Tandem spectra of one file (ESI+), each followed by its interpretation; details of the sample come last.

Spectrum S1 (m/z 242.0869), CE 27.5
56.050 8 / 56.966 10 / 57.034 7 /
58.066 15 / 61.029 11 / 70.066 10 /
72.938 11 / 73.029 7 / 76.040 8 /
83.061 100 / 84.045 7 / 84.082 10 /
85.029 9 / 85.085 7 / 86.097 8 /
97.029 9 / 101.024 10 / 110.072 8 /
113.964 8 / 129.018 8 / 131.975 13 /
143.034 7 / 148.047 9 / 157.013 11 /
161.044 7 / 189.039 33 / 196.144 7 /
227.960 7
Likely formula C7H12O8 ([M+NH4]+, ion C7H16NO8+).

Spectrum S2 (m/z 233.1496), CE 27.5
56.050 7 [C3H6N+ (loss of C7H15NO4)] / 56.966 19 / 57.034 3 /
61.029 3 / 69.071 5 [C5H9+ (loss of C5H12N2O4)] / 74.061 20 [C3H8NO+ (loss of C7H13NO3)] /
84.045 3 / 84.081 3 / 85.029 4 /
86.097 100 [C5H12N+ (loss of C5H9NO4)] / 98.976 10 / 100.076 7 [C5H10NO+ (loss of C5H11NO3)] /
116.986 6 / 119.019 11 / 120.066 5 [C4H10NO3+ (loss of C6H11NO)] /
128.986 3 / 130.050 2 / 132.102 3 /
133.035 5 / 134.997 6 / 137.030 3 /
146.996 4 / 151.046 3 / 161.030 3 /
173.030 3 / 190.987 3 / 191.040 8 /
233.151 3 [C10H21N2O4+ precursor]
Likely formula C10H20N2O4 ([M+H]+, ion C10H21N2O4+).
Chance of each structure for C10H20N2O4 [M+H]+: Ile-Thr, CCC(C)C(N)C(=O)NC(C(=O)O)C(C)O: 0.15; none of these: 0.85

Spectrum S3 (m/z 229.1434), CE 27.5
55.055 14 [C4H7+ (loss of C8H14O4)] / 57.034 16 [C3H5O+ (loss of C9H16O3)] / 67.055 100 [C5H7+ (loss of C7H14O4)] /
69.034 6 [C4H5O+ (loss of C8H16O3)] / 69.070 6 [C5H9+ (loss of C7H12O4)] / 79.055 14 [C6H7+ (loss of C6H14O4)] /
81.071 28 [C6H9+ (loss of C6H12O4)] / 83.086 6 [C6H11+ (loss of C6H10O4)] / 91.055 23 [C7H7+ (loss of C5H14O4)] /
93.070 13 [C7H9+ (loss of C5H12O4)] / 95.050 13 [C6H7O+ (loss of C6H14O3)] / 95.086 15 [C7H11+ (loss of C5H10O4)] /
105.070 12 [C8H9+ (loss of C4H12O4)] / 107.050 12 [C7H7O+ (loss of C5H14O3)] / 107.086 8 [C8H11+ (loss of C4H10O4)] /
109.102 74 [C8H13+ (loss of C4H8O4)] / 119.086 13 [C9H11+ (loss of C3H10O4)] / 129.070 8 [C10H9+ (loss of C2H12O4)] /
131.086 8 [C10H11+ (loss of C2H10O4)] / 133.101 11 [C10H13+ (loss of C2H8O4)] / 145.101 9 [C11H13+ (loss of CH8O4)] /
147.117 7 [C11H15+ (loss of CH6O4)] / 151.112 6 [C10H15O+ (loss of C2H6O3)] / 159.117 6 /
173.117 15 [C9H17O3+ (loss of C3H4O)] / 173.133 7 / 175.112 5 [C12H15O+ (loss of 3 H2O)] /
229.140 12
Likely formula C12H20O4 ([M+H]+, ion C12H21O4+).

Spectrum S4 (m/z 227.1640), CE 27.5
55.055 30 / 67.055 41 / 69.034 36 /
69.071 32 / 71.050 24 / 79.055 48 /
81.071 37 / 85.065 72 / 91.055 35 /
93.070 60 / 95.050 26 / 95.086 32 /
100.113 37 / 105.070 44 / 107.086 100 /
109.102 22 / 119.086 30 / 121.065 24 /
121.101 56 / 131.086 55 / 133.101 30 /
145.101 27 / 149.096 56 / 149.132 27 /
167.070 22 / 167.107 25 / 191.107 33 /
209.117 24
Small ions: 149.132 C11H17+, 121.101 C9H13+, 109.102 C8H13+, 107.086 C8H11+, 95.086 C7H11+, 95.050 C6H7O+, 93.070 C7H9+, 85.065 C5H9O+. No confident formula. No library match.

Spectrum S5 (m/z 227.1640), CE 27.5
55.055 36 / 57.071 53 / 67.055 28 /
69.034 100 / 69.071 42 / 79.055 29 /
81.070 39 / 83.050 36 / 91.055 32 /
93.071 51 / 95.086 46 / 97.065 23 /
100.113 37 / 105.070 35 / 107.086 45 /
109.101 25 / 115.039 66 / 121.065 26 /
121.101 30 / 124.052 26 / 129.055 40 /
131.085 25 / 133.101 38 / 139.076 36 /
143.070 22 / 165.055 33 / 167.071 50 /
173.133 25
Precursor loses 3 H2O to 173.133. Small ions: 143.070 C7H11O3+, 139.076 C8H11O2+, 129.055 C6H9O3+, 121.101 C9H13+, 115.039 C5H7O3+, 109.101 C8H13+, 107.086 C8H11+, 97.065 C6H9O+, 95.086 C7H11+, 83.050 C5H7O+, 81.070 C6H9+, 79.055 C6H7+. No confident formula. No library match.

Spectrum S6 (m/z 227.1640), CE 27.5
55.055 9 [C4H7+ (loss of C9H16O3)] / 67.055 21 [C5H7+ (loss of C8H16O3)] / 69.071 10 [C5H9+ (loss of C8H14O3)] /
71.050 13 [C4H7O+ (loss of C9H16O2)] / 79.055 22 [C6H7+ (loss of C7H16O3)] / 81.071 12 [C6H9+ (loss of C7H14O3)] /
85.065 54 [C5H9O+ (loss of C8H14O2)] / 91.055 16 [C7H7+ (loss of C6H16O3)] / 93.070 22 [C7H9+ (loss of C6H14O3)] /
95.050 18 [C6H7O+ (loss of C7H16O2)] / 95.086 9 [C7H11+ (loss of C6H12O3)] / 97.065 100 [C6H9O+ (loss of C7H14O2)] /
105.070 15 [C8H9+ (loss of C5H14O3)] / 107.086 33 [C8H11+ (loss of C5H12O3)] / 109.065 12 [C7H9O+ (loss of C6H14O2)] /
109.102 7 [C8H13+ (loss of C5H10O3)] / 111.044 8 [C6H7O2+ (loss of C7H16O)] / 119.086 11 [C9H11+ (loss of C4H12O3)] /
121.065 10 [C8H9O+ (loss of C5H14O2)] / 121.101 22 [C9H13+ (loss of C4H10O3)] / 131.086 38 [C10H11+ (loss of C3H12O3)] /
133.101 11 [C10H13+ (loss of C3H10O3)] / 145.101 19 [C11H13+ (loss of C2H10O3)] / 149.096 41 [C10H13O+ (loss of C3H10O2)] /
163.112 14 [C11H15O+ (loss of C2H8O2)] / 167.107 18 [C10H15O2+ (loss of C3H8O)] / 191.107 28 /
209.117 25
Likely formula C13H22O3 ([M+H]+, ion C13H23O3+).

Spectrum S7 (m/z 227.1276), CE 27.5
67.055 31 [C5H7+ (loss of C7H12O4)] / 70.049 14 / 71.050 20 [C4H7O+ (loss of C8H12O3)] /
79.055 34 [C6H7+ (loss of C6H12O4)] / 81.070 10 [C6H9+ (loss of C6H10O4)] / 83.050 9 [C5H7O+ (loss of C7H12O3)] /
85.065 100 [C5H9O+ (loss of C7H10O3)] / 91.055 19 [C7H7+ (loss of C5H12O4)] / 93.070 27 [C7H9+ (loss of C5H10O4)] /
95.050 23 [C6H7O+ (loss of C6H12O3)] / 105.070 21 [C8H9+ (loss of C4H10O4)] / 107.049 12 [C7H7O+ (loss of C5H12O3)] /
107.086 34 [C8H11+ (loss of C4H8O4)] / 109.065 9 [C7H9O+ (loss of C5H10O3)] / 111.045 17 [C6H7O2+ (loss of C6H12O2)] /
119.086 18 [C9H11+ (loss of C3H8O4)] / 121.065 17 [C8H9O+ (loss of C4H10O3)] / 121.101 24 [C9H13+ (loss of C3H6O4)] /
131.086 65 [C10H11+ (loss of C2H8O4)] / 145.101 27 [C11H13+ (loss of CH6O4)] / 149.096 78 [C10H13O+ (loss of C2H6O3)] /
163.112 29 [C11H15O+ (loss of CH2O2 + H2O)] / 165.091 11 [C10H13O2+ (loss of C2H6O2)] / 167.107 37 [C10H15O2+ (loss of C2H4O2)] /
173.096 10 [C12H13O+ (loss of 3 H2O)] / 191.107 57 [C12H15O2+ (loss of 2 H2O)] / 209.117 48 [C12H17O3+ (loss of H2O)] /
227.126 15 [C12H19O4+ precursor]
[M+H]+ of C12H18O4, probably 12-hydroxyjasmonic acid, O=C(O)CC1CCC(=O)C1CC=CCCO.
Chance of each structure for C12H18O4 [M+H]+: 12-hydroxyjasmonic acid, O=C(O)CC1CCC(=O)C1CC=CCCO: 0.87; 5-[2-(5-acetyloxolan-2-yl)ethyl]oxolan-2-one, CC(=O)C1CCC(CCC2CCC(=O)O2)O1: 0.03; none of these: 0.10

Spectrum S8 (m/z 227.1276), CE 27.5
55.055 16 [C4H7+ (loss of C8H12O4)] / 67.055 35 [C5H7+ (loss of C7H12O4)] / 69.071 15 [C5H9+ (loss of C7H10O4)] /
71.050 23 [C4H7O+ (loss of C8H12O3)] / 79.055 36 [C6H7+ (loss of C6H12O4)] / 81.071 19 [C6H9+ (loss of C6H10O4)] /
85.065 100 [C5H9O+ (loss of C7H10O3)] / 91.055 21 [C7H7+ (loss of C5H12O4)] / 93.070 33 [C7H9+ (loss of C5H10O4)] /
95.050 30 [C6H7O+ (loss of C6H12O3)] / 97.065 81 [C6H9O+ (loss of C6H10O3)] / 100.113 12 /
105.070 21 [C8H9+ (loss of C4H10O4)] / 107.050 15 [C7H7O+ (loss of C5H12O3)] / 107.086 51 [C8H11+ (loss of C4H8O4)] /
109.065 15 [C7H9O+ (loss of C5H10O3)] / 119.086 23 [C9H11+ (loss of C3H8O4)] / 121.065 20 [C8H9O+ (loss of C4H10O3)] /
121.101 30 [C9H13+ (loss of C3H6O4)] / 131.086 63 [C10H11+ (loss of C2H8O4)] / 133.102 12 [C10H13+ (loss of C2H6O4)] /
145.101 29 [C11H13+ (loss of CH6O4)] / 149.096 73 [C10H13O+ (loss of C2H6O3)] / 163.112 22 [C11H15O+ (loss of CH2O2 + H2O)] /
167.070 13 [C9H11O3+ (loss of C3H8O)] / 167.107 31 [C10H15O2+ (loss of C2H4O2)] / 191.107 53 [C12H15O2+ (loss of 2 H2O)] /
209.117 36 [C12H17O3+ (loss of H2O)]
[M+H]+ of C12H18O4, probably 12-hydroxyjasmonic acid, O=C(O)CC1CCC(=O)C1CC=CCCO.
Chance of each structure for C12H18O4 [M+H]+: 12-hydroxyjasmonic acid, O=C(O)CC1CCC(=O)C1CC=CCCO: 0.87; 5-[2-(5-acetyloxolan-2-yl)ethyl]oxolan-2-one, CC(=O)C1CCC(CCC2CCC(=O)O2)O1: 0.03; none of these: 0.10

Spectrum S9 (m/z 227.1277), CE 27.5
67.055 30 [C5H7+ (loss of C7H12O4)] / 69.071 9 [C5H9+ (loss of C7H10O4)] / 71.050 21 [C4H7O+ (loss of C8H12O3)] /
79.055 35 [C6H7+ (loss of C6H12O4)] / 81.071 13 [C6H9+ (loss of C6H10O4)] / 83.050 11 [C5H7O+ (loss of C7H12O3)] /
85.065 100 [C5H9O+ (loss of C7H10O3)] / 91.055 26 [C7H7+ (loss of C5H12O4)] / 93.070 31 [C7H9+ (loss of C5H10O4)] /
95.050 11 [C6H7O+ (loss of C6H12O3)] / 105.070 27 [C8H9+ (loss of C4H10O4)] / 107.050 16 [C7H7O+ (loss of C5H12O3)] /
107.086 40 [C8H11+ (loss of C4H8O4)] / 109.065 9 [C7H9O+ (loss of C5H10O3)] / 111.044 13 [C6H7O2+ (loss of C6H12O2)] /
119.086 21 [C9H11+ (loss of C3H8O4)] / 121.065 15 [C8H9O+ (loss of C4H10O3)] / 121.101 27 [C9H13+ (loss of C3H6O4)] /
131.086 77 [C10H11+ (loss of C2H8O4)] / 137.096 10 [C9H13O+ (loss of C3H6O3)] / 145.101 31 [C11H13+ (loss of CH6O4)] /
149.096 71 [C10H13O+ (loss of C2H6O3)] / 163.112 25 [C11H15O+ (loss of CH2O2 + H2O)] / 165.091 13 [C10H13O2+ (loss of C2H6O2)] /
167.107 29 [C10H15O2+ (loss of C2H4O2)] / 191.107 48 [C12H15O2+ (loss of 2 H2O)] / 209.117 38 [C12H17O3+ (loss of H2O)] /
227.128 11 [C12H19O4+ precursor]
[M+H]+ of C12H18O4, probably 12-hydroxyjasmonic acid, O=C(O)CC1CCC(=O)C1CC=CCCO. Class: Fatty Acyls.
Chance of each structure for C12H18O4 [M+H]+: 12-hydroxyjasmonic acid, O=C(O)CC1CCC(=O)C1CC=CCCO: 0.87; 5-[2-(5-acetyloxolan-2-yl)ethyl]oxolan-2-one, CC(=O)C1CCC(CCC2CCC(=O)O2)O1: 0.03; none of these: 0.10

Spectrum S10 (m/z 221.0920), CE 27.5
69.900 4 / 82.029 2 / 94.066 4 [C6H8N+ (loss of C5H5NO3)] /
130.065 85 [C9H8N+ (loss of C2H5NO3)] / 132.044 55 [C8H6NO+ (loss of C3H7NO2)] / 148.075 3 /
157.076 35 [C10H9N2+ (loss of CH2O2 + H2O)] / 158.060 95 [C10H8NO+ (loss of CH5NO2)] / 159.064 2 /
175.087 100 [C10H11N2O+ (loss of CH2O2)] / 176.071 3 / 176.090 2 /
186.055 2 / 203.081 5 [C11H11N2O2+ (loss of H2O)] / 204.066 4 [C11H10NO3+ (loss of NH3)] /
221.092 14 [C11H13N2O3+ precursor]
[M+H]+ of C11H12N2O3; best candidate, uncertain: Oxindolylalanine, NC(CC1C(=O)Nc2ccccc21)C(=O)O.
Chance of each structure for C11H12N2O3 [M+H]+: Oxindolylalanine, NC(CC1C(=O)Nc2ccccc21)C(=O)O: 0.64; O=C(O)C1CC2c3ccccc3NOC2N1: 0.04; 2-(3-amino-2-oxo-3,4-dihydro-1H-quinolin-4-yl)acetic acid, NC1C(=O)Nc2ccccc2C1CC(=O)O: 0.04; O=C(O)C1CC2(O)c3ccccc3NC2N1: 0.03; none of these: 0.25

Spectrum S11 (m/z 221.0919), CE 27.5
56.966 2 / 82.029 2 / 94.066 5 [C6H8N+ (loss of C5H5NO3)] /
130.065 75 [C9H8N+ (loss of C2H5NO3)] / 132.044 50 [C8H6NO+ (loss of C3H7NO2)] / 148.076 4 [C9H10NO+ (loss of C2H3NO2)] /
157.076 28 [C10H9N2+ (loss of CH2O2 + H2O)] / 158.060 86 [C10H8NO+ (loss of CH5NO2)] / 175.087 100 [C10H11N2O+ (loss of CH2O2)] /
176.090 2 / 186.055 2 / 203.081 3 /
204.065 5 [C11H10NO3+ (loss of NH3)] / 221.092 15 [C11H13N2O3+ precursor]
[M+H]+ of C11H12N2O3; best candidate, uncertain: Oxindolylalanine, NC(CC1C(=O)Nc2ccccc21)C(=O)O.
Chance of each structure for C11H12N2O3 [M+H]+: Oxindolylalanine, NC(CC1C(=O)Nc2ccccc21)C(=O)O: 0.64; O=C(O)C1CC2c3ccccc3NOC2N1: 0.04; 2-(3-amino-2-oxo-3,4-dihydro-1H-quinolin-4-yl)acetic acid, NC1C(=O)Nc2ccccc2C1CC(=O)O: 0.04; O=C(O)C1CC2(O)c3ccccc3NC2N1: 0.03; none of these: 0.25

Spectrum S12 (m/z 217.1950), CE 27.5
55.055 45 [C4H7+ (loss of C12H18)] / 67.055 37 [C5H7+ (loss of C11H18)] / 69.071 26 [C5H9+ (loss of C11H16)] /
79.055 17 [C6H7+ (loss of C10H18)] / 81.071 46 [C6H9+ (loss of C10H16)] / 83.050 42 /
83.086 11 [C6H11+ (loss of C10H14)] / 91.055 27 [C7H7+ (loss of C9H18)] / 93.070 31 [C7H9+ (loss of C9H16)] /
95.086 68 [C7H11+ (loss of C9H14)] / 101.060 14 / 105.070 73 [C8H9+ (loss of C8H16)] /
107.086 49 [C8H11+ (loss of C8H14)] / 109.101 62 [C8H13+ (loss of C8H12)] / 111.044 47 /
119.086 74 [C9H11+ (loss of C7H14)] / 121.101 43 [C9H13+ (loss of C7H12)] / 123.117 25 [C9H15+ (loss of C7H10)] /
129.055 19 / 133.101 47 [C10H13+ (loss of C6H12)] / 135.117 18 [C10H15+ (loss of C6H10)] /
147.117 55 [C11H15+ (loss of C5H10)] / 155.070 74 / 161.132 59 [C12H17+ (loss of C4H8)] /
169.035 12 / 173.081 30 / 175.148 16 [C13H19+ (loss of C3H6)] /
217.195 100 [C16H25+ precursor]
The ion is C16H25+.

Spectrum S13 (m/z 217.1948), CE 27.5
55.055 55 [C4H7+ (loss of C12H18)] / 67.055 28 [C5H7+ (loss of C11H18)] / 69.071 22 [C5H9+ (loss of C11H16)] /
73.029 14 / 81.070 33 [C6H9+ (loss of C10H16)] / 83.050 65 /
83.086 13 [C6H11+ (loss of C10H14)] / 91.055 16 [C7H7+ (loss of C9H18)] / 93.070 18 [C7H9+ (loss of C9H16)] /
95.086 45 [C7H11+ (loss of C9H14)] / 101.060 21 / 105.070 48 [C8H9+ (loss of C8H16)] /
107.086 34 [C8H11+ (loss of C8H14)] / 109.101 42 [C8H13+ (loss of C8H12)] / 111.044 53 /
113.060 13 / 119.086 59 [C9H11+ (loss of C7H14)] / 121.101 31 [C9H13+ (loss of C7H12)] /
123.117 20 [C9H15+ (loss of C7H10)] / 129.055 35 / 133.101 39 [C10H13+ (loss of C6H12)] /
147.117 35 [C11H15+ (loss of C5H10)] / 155.070 100 / 159.117 15 [C12H15+ (loss of C4H10)] /
161.132 51 [C12H17+ (loss of C4H8)] / 173.081 40 / 175.148 17 [C13H19+ (loss of C3H6)] /
217.195 66 [C16H25+ precursor]
Tentative composition C16H25+.

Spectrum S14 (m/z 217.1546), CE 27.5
56.966 2 / 58.066 3 / 69.034 6 [C4H5O+ (loss of C6H16N2O2)] /
70.066 2 / 72.045 9 [C3H6NO+ (loss of C7H15NO2)] / 84.045 4 [C4H6NO+ (loss of C6H15NO2)] /
85.029 2 / 100.076 100 [C5H10NO+ (loss of C5H11NO2)] / 112.040 5 [C5H6NO2+ (loss of C5H15NO)] /
113.024 4 / 116.071 3 / 130.050 2 /
155.070 2 / 199.035 2 / 217.155 15 [C10H21N2O3+ precursor]
Likely formula C10H20N2O3 ([M+H]+, ion C10H21N2O3+).

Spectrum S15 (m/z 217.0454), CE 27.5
55.019 3 / 55.055 3 / 56.050 5 [C3H6N+ (loss of C4H3NO6)] /
57.034 6 [C3H5O+ (loss of C4H4N2O5)] / 58.030 4 / 58.066 4 /
69.034 93 [C4H5O+ (loss of C3H4N2O5)] / 72.045 17 [C3H6NO+ (loss of C4H3NO5)] / 83.050 5 [C5H7O+ (loss of C2H2N2O5)] /
84.045 53 [C4H6NO+ (loss of C3H3NO5)] / 85.029 26 [C4H5O2+ (loss of C3H4N2O4)] / 88.040 3 /
95.013 33 [C5H3O2+ (loss of C2H6N2O4)] / 100.076 100 / 101.024 6 [C4H5O3+ (loss of C3H4N2O3)] /
111.044 5 [C6H7O2+ (loss of CH2N2O4)] / 112.040 66 [C5H6NO2+ (loss of C2H3NO4)] / 113.024 68 [C5H5O3+ (loss of C2H4N2O3)] /
128.034 9 [C5H6NO3+ (loss of C2H3NO3)] / 129.018 3 / 129.030 6 [C4H5N2O3+ (loss of C3H4O3)] /
130.050 24 [C5H8NO3+ (loss of C2HNO3)] / 146.045 14 [C5H8NO4+ (loss of C2HNO2)] / 155.045 17 [C6H7N2O3+ (loss of CH2O3)] /
155.070 7 / 174.040 8 [C6H8NO5+ (loss of HNCO)] / 199.035 27 [C7H7N2O5+ (loss of H2O)] /
217.045 72 [C7H9N2O6+ precursor]
Tentative composition C7H9N2O6+.

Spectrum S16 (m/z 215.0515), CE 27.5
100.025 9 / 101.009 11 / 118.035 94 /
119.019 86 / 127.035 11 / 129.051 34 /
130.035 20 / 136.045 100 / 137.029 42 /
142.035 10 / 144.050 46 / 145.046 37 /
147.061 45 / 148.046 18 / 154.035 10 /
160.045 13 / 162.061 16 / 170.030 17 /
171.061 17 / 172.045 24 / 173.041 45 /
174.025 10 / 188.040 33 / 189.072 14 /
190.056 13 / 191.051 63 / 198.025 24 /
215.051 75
Precursor loses HCN to 188.040, C2H2O to 173.041, HNCO to 172.045, C3H2O3 to 129.051. No confident formula. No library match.

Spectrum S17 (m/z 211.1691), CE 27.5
55.055 38 [C4H7+ (loss of C9H16O2)] / 67.055 52 [C5H7+ (loss of C8H16O2)] / 69.071 43 [C5H9+ (loss of C8H14O2)] /
71.050 25 [C4H7O+ (loss of C9H16O)] / 79.055 33 [C6H7+ (loss of C7H16O2)] / 81.034 47 [C5H5O+ (loss of C8H18O)] /
81.071 62 [C6H9+ (loss of C7H14O2)] / 83.050 30 [C5H7O+ (loss of C8H16O)] / 83.086 24 [C6H11+ (loss of C7H12O2)] /
85.065 44 [C5H9O+ (loss of C8H14O)] / 91.055 32 [C7H7+ (loss of C6H16O2)] / 93.070 45 [C7H9+ (loss of C6H14O2)] /
95.050 23 [C6H7O+ (loss of C7H16O)] / 95.086 83 [C7H11+ (loss of C6H12O2)] / 99.081 19 [C6H11O+ (loss of C7H12O)] /
105.070 27 [C8H9+ (loss of C5H14O2)] / 107.086 52 [C8H11+ (loss of C5H12O2)] / 109.102 100 [C8H13+ (loss of C5H10O2)] /
119.086 36 / 121.101 19 [C9H13+ (loss of C4H10O2)] / 123.117 17 [C9H15+ (loss of C4H8O2)] /
133.101 29 [C10H13+ (loss of C3H10O2)] / 135.117 93 [C10H15+ (loss of C3H8O2)] / 149.132 16 [C11H17+ (loss of C2H6O2)] /
153.127 38 [C10H17O+ (loss of C3H6O)] / 167.071 17 / 175.148 24 [C13H19+ (loss of 2 H2O)] /
211.170 24 [C13H23O2+ precursor]
Probably FA 13:1;O, C13H24O3, as [M+H-H2O]+.

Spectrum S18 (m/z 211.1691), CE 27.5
55.055 27 [C4H7+ (loss of C9H16O2)] / 67.055 48 [C5H7+ (loss of C8H16O2)] / 69.071 37 [C5H9+ (loss of C8H14O2)] /
71.050 19 [C4H7O+ (loss of C9H16O)] / 79.055 24 [C6H7+ (loss of C7H16O2)] / 81.034 29 [C5H5O+ (loss of C8H18O)] /
81.071 46 [C6H9+ (loss of C7H14O2)] / 83.050 21 [C5H7O+ (loss of C8H16O)] / 83.086 20 [C6H11+ (loss of C7H12O2)] /
85.065 37 [C5H9O+ (loss of C8H14O)] / 91.055 25 [C7H7+ (loss of C6H16O2)] / 93.070 44 [C7H9+ (loss of C6H14O2)] /
95.049 15 [C6H7O+ (loss of C7H16O)] / 95.086 73 [C7H11+ (loss of C6H12O2)] / 99.081 17 [C6H11O+ (loss of C7H12O)] /
105.070 23 [C8H9+ (loss of C5H14O2)] / 107.086 49 [C8H11+ (loss of C5H12O2)] / 109.102 100 [C8H13+ (loss of C5H10O2)] /
119.086 32 / 121.102 19 [C9H13+ (loss of C4H10O2)] / 123.117 15 [C9H15+ (loss of C4H8O2)] /
133.101 26 [C10H13+ (loss of C3H10O2)] / 135.117 95 [C10H15+ (loss of C3H8O2)] / 149.133 15 [C11H17+ (loss of C2H6O2)] /
153.127 38 [C10H17O+ (loss of C3H6O)] / 167.071 19 / 175.148 29 [C13H19+ (loss of 2 H2O)] /
211.169 19 [C13H23O2+ precursor]
Likely formula C13H22O2 ([M+H]+, ion C13H23O2+).

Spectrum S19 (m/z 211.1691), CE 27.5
55.055 27 [C4H7+ (loss of C9H16O2)] / 67.055 46 [C5H7+ (loss of C8H16O2)] / 69.034 15 [C4H5O+ (loss of C9H18O)] /
69.071 25 [C5H9+ (loss of C8H14O2)] / 79.055 22 [C6H7+ (loss of C7H16O2)] / 81.034 22 [C5H5O+ (loss of C8H18O)] /
81.071 46 [C6H9+ (loss of C7H14O2)] / 83.050 24 [C5H7O+ (loss of C8H16O)] / 83.086 16 [C6H11+ (loss of C7H12O2)] /
91.055 17 [C7H7+ (loss of C6H16O2)] / 93.070 22 [C7H9+ (loss of C6H14O2)] / 95.049 15 [C6H7O+ (loss of C7H16O)] /
95.086 65 [C7H11+ (loss of C6H12O2)] / 105.070 21 [C8H9+ (loss of C5H14O2)] / 107.086 31 [C8H11+ (loss of C5H12O2)] /
109.065 16 [C7H9O+ (loss of C6H14O)] / 109.101 100 [C8H13+ (loss of C5H10O2)] / 119.086 29 /
121.101 17 [C9H13+ (loss of C4H10O2)] / 123.081 15 [C8H11O+ (loss of C5H12O)] / 123.117 14 [C9H15+ (loss of C4H8O2)] /
133.101 27 [C10H13+ (loss of C3H10O2)] / 135.117 62 [C10H15+ (loss of C3H8O2)] / 137.096 19 [C9H13O+ (loss of C4H10O)] /
151.112 13 [C10H15O+ (loss of C3H8O)] / 167.070 34 / 175.148 23 [C13H19+ (loss of 2 H2O)] /
193.159 18 [C13H21O+ (loss of H2O)]
Likely formula C13H22O2 ([M+H]+, ion C13H23O2+).

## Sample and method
Organism listed for the study: Sesbania cannabina
Instrument: Q Exactive
Project: Reference metabolome of Sesbania cannabina, several tissues, redundant spectra removed
